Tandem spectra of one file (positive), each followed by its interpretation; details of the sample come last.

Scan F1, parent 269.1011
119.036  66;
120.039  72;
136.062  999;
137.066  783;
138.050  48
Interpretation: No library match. No formula scored well. By mass alone: 136.062 C5H6N5+, 119.036 C5H3N4+. The spectrum may be mixed. Retention time: 103 s. CE 57.

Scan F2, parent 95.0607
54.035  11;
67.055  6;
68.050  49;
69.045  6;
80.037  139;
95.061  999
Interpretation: C5H7N2+; most likely C5H6N2 as [M+H]+. No structure assigned. Retention time: 103 s. CE 57.
Candidates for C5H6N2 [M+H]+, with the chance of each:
2-methylpyrazine, Cc1cnccn1, p=0.30
something else, p=0.70
Assigned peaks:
54.035: C3H4N+
68.050: C4H6N+
69.045: C3H5N2+
80.037: C4H4N2+•
95.061: C5H7N2+ precursor

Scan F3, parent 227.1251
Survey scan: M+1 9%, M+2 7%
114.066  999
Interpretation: Ion formula C8H15N6O2+; adduct and structure open. Retention time: 104 s. CE 57.
Assigned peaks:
114.066: C4H8N3O+

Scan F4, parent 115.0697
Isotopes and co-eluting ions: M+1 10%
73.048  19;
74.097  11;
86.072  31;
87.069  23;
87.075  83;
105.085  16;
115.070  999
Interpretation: Ion formula C4H8N3O+; adduct and structure open. What was isolated is the M+1 isotope of that ion. Retention time: 104 s. CE 57.

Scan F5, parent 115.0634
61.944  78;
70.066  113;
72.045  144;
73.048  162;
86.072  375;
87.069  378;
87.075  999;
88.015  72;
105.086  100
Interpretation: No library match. No formula scored well. Mass differences fit CO to 87.069. By mass alone: 72.045 C3H6NO+, 70.066 C4H8N+. The spectrum may be mixed. Retention time: 104 s. CE 57.

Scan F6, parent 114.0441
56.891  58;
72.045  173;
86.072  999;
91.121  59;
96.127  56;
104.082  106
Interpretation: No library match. No formula scored well. By mass alone: 72.045 C3H6NO+. The spectrum may be mixed. Retention time: 106 s. CE 57.

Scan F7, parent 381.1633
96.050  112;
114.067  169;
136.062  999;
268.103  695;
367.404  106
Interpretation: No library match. No formula scored well. By mass alone: 136.062 C5H6N5+, 114.067 C4H8N3O+. Retention time: 106 s. CE 57.

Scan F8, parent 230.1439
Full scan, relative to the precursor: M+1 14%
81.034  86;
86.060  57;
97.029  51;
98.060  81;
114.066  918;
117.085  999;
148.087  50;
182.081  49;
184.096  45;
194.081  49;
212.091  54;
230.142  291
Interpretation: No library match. No formula scored well. Retention time: 106 s. CE 57.

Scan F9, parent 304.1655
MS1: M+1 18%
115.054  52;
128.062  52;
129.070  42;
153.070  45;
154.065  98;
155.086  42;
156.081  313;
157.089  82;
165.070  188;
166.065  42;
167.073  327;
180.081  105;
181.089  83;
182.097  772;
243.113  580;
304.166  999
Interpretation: [M+H]+ of C16H21N3O3; best candidate, uncertain: C[N+](C)([O-])CCc1c[nH]c2ccc(CC3COC(=O)N3)cc12. Retention time: 107 s. CE 57.
Candidates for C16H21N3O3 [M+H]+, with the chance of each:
C[N+](C)([O-])CCc1c[nH]c2ccc(CC3COC(=O)N3)cc12, p=0.57
something else, p=0.43
Assigned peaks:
115.054: C9H7+
129.070: C10H9+
153.070: C12H9+
154.065: C11H8N+
155.086: C12H11+
156.081: C11H10N+
157.089: C11H11N+•
165.070: C13H9+
166.065: C12H8N+
167.073: C12H9N+•
180.081: C13H10N+
181.089: C13H11N+•
182.097: C13H12N+
243.113: C14H15N2O2+
304.166: C16H22N3O3+ precursor

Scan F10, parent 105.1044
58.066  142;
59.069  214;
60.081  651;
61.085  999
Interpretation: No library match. No formula scored well. By mass alone: 60.081 C3H10N+, 58.066 C3H8N+. The spectrum may be mixed. Retention time: 108 s. CE 57.

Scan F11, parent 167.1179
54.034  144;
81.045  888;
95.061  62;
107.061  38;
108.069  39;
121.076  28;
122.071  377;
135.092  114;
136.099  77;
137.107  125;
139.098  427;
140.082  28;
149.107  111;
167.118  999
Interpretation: C9H15N2O+; most likely C9H14N2O as [M+H]+. No structure assigned. The spectrum may be mixed. Retention time: 108 s. CE 57.
Assigned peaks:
54.034: C3H4N+
81.045: C4H5N2+
95.061: C5H7N2+
107.061: C6H7N2+
135.092: C8H11N2+
137.107: C8H13N2+
149.107: C9H13N2+
167.118: C9H15N2O+ precursor

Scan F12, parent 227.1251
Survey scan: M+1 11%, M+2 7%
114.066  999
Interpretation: Ion formula C8H15N6O2+; adduct and structure open. Retention time: 108 s. CE 57.
Assigned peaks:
114.066: C4H8N3O+

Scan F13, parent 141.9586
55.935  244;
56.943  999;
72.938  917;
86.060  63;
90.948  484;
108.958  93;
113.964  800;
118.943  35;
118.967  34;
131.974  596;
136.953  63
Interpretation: Likely inorganic or metal-containing ion. Retention time: 109 s. CE 57.

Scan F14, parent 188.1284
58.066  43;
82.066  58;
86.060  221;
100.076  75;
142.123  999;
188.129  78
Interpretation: [M+H]+ of C9H17NO3; probably 4-methyl-2-(2-oxopropylamino)pentanoic acid, CC(=O)CNC(CC(C)C)C(=O)O or a near isomer. Class: Carboxylic acids and derivatives. Retention time: 109 s. CE 57.
Candidates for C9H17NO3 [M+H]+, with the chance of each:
4-methyl-2-(2-oxopropylamino)pentanoic acid, CC(=O)CNC(CC(C)C)C(=O)O, p=0.75
CC(C)CC(NC(C)C=O)C(=O)O, p=0.06
something else, p=0.19
Assigned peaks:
58.066: C3H8N+
82.066: C5H8N+
86.060: C4H8NO+
100.076: C5H10NO+
142.123: C8H16NO+
188.129: C9H18NO3+ precursor

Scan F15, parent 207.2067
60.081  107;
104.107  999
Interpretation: Best ion formula, uncertain: C10H27N2O2+. Retention time: 109 s. CE 57.
Assigned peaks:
60.081: C3H10N+
104.107: C5H14NO+

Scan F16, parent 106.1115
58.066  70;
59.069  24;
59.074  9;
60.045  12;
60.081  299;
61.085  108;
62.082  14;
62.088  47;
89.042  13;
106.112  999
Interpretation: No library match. No formula scored well. By mass alone: 60.081 C3H10N+. Retention time: 109 s. CE 57.

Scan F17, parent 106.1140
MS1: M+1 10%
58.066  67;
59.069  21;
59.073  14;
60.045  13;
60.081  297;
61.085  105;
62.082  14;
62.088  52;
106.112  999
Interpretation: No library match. No formula scored well. Retention time: 110 s. CE 57.

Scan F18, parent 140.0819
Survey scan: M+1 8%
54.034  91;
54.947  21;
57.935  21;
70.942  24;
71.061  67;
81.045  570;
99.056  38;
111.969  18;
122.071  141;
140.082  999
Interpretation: [M+H]+ of C6H9N3O, probably 4-Amino-5-hydroxymethyl-2-methylpyrimidine, Cc1ncc(CO)c(=N)[nH]1. Class: Diazines. Retention time: 112 s. CE 57.
Candidates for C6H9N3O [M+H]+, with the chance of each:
4-Amino-5-hydroxymethyl-2-methylpyrimidine, Cc1ncc(CO)c(=N)[nH]1, p=0.72
something else, p=0.28
Assigned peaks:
54.034: C3H4N+
71.061: C3H7N2+
81.045: C4H5N2+
99.056: C4H7N2O+
122.071: C6H8N3+
140.082: C6H10N3O+ precursor

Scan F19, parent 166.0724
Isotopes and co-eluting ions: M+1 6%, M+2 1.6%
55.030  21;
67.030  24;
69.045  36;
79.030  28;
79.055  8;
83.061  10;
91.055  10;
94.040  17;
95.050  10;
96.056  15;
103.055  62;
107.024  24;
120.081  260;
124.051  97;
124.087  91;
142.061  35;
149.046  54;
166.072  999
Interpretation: Ion formula C6H8N5O+; adduct and structure open. Retention time: 113 s. CE 57.

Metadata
Acquired on: Thermo Q Exactive HF hybrid Orbitrap
Medium: Brain Heart Infusion
Dose: 20 µM
Run type: medium control
Treatment: Zolmitriptan
Material: bacterial growth medium
Sample: sample source: bacterial growth media
Data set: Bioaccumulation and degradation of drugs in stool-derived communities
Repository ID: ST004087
